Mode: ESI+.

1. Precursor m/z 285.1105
50-100% at m/z 127.050 [C5H7N2O2+].
10-50% at m/z 109.041 [C5H5N2O+], 110.023 [C5H4NO2+], 128.051.
0-10% at m/z 106.940, 111.042, 134.091, 195.975, 204.992, 282.960.
Result: Tentative composition C12H17N2O6+. Confidence 0.60. Observed at 178 s.

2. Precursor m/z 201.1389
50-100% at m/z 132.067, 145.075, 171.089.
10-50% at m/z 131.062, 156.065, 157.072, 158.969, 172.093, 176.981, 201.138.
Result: Tentative composition C13H17N2+. Much of the strong signal is not assigned to this ion. Observed at 254 s.

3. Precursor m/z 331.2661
50-100% at m/z 95.086 [C7H11+], 109.102 [C8H13+], 119.086 [C9H11+], 133.098, 147.116 [C11H15+].
10-50% at m/z 105.068 [C8H9+], 107.083, 123.117 [C9H15+], 157.103, 161.130.
Result: A weak lead: FA 22:5, C22H34O2, [M+H]+. Confidence 0.56. Observed at 481 s.

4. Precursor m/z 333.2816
50-100% at m/z 121.100 [C9H13+].
10-50% at m/z 95.084 [C7H11+], 107.083, 109.101 [C8H13+], 119.089, 123.116 [C9H15+], 133.098, 135.115 [C10H15+], 149.131 [C11H17+], 189.162 [C14H21+].
Result: Tentative composition C22H37O2+. Confidence 0.87. Observed at 503 s.
Ranked candidates for C22H36O2 [M+H]+: Ganaxolone, CC(=O)C1CCC2C3CCC4CC(C)(O)CCC4(C)C3CCC12C 0.07; not listed 0.93

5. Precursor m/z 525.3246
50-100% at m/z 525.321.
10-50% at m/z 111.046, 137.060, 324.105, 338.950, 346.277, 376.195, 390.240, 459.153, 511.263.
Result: Tentative composition C30H46NaO6+. A better scan would help confirm this. Much of the strong signal is not assigned to this ion. Observed at 353 s.

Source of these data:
Study organism: Scleractinia
Mass spectrometer: maXis
Preparation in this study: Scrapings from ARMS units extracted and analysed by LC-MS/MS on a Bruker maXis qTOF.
Method: maXis qTOF LC-MS
Material: ARMS unit scrapings
Setting: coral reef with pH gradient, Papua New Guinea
Project: Papua New Guinea pH gradient ARMS
Repository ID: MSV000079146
